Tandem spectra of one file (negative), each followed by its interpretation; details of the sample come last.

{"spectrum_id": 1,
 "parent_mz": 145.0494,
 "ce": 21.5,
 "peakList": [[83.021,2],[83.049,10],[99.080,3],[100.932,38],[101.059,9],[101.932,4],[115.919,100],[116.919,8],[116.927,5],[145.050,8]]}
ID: Reads as inorganic or metal-containing ion. Estimated probability 0.80. The spectrum may be mixed. Eluted at 794 s.

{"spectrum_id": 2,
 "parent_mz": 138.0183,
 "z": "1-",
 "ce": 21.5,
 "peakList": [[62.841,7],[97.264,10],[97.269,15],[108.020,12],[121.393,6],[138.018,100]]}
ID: Reads as inorganic or metal-containing ion. This scan alone may not settle the call. Estimated probability 0.78. Eluted at 789 s.

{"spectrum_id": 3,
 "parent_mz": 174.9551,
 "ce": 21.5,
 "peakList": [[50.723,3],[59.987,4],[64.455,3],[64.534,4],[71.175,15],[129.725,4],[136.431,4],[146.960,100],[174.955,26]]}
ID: Reads as inorganic or metal-containing ion. This scan alone may not settle the call. Estimated probability 0.78. Eluted at 790 s.

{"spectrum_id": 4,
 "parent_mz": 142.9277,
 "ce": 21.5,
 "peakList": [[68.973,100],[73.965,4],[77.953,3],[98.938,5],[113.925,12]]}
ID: Reads as inorganic or metal-containing ion. Estimated probability 0.80. Eluted at 794 s.

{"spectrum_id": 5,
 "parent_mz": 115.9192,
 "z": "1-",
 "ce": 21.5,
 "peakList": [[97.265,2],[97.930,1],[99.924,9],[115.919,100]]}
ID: Reads as inorganic or metal-containing ion. This scan alone may not settle the call. Estimated probability 0.78. Eluted at 792 s.

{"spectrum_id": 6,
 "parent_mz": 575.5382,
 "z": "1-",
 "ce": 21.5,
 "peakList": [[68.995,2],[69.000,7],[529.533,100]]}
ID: Reads as inorganic or metal-containing ion. This scan alone may not settle the call. Estimated probability 0.78. Eluted at 790 s.

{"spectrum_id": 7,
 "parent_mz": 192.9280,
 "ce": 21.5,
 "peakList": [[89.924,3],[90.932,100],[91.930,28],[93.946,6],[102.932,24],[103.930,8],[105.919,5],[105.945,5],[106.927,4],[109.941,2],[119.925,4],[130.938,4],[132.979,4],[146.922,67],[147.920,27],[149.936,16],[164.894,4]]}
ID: Reads as inorganic or metal-containing ion. Estimated probability 0.80. Eluted at 791 s.

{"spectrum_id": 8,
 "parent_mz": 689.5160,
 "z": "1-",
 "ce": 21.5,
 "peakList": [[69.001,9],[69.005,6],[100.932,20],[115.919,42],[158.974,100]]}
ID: Reads as inorganic or metal-containing ion. Estimated probability 0.80. Eluted at 795 s.

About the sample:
Sample origin: Solanum lycopersicum
MS platform: Thermo Q Exactive Plus Orbitrap
This injection: method: C30 reversed phase, negative mode; treatment: hypoxia (48 h waterlogging); extract: isopropanol/chloroform/methanol lipid extraction; material: roots; strain: Moneymaker; chromatography: Reversed phase; Thermo Accucore C30 (150 x 2.1mm,2.6um)
Project: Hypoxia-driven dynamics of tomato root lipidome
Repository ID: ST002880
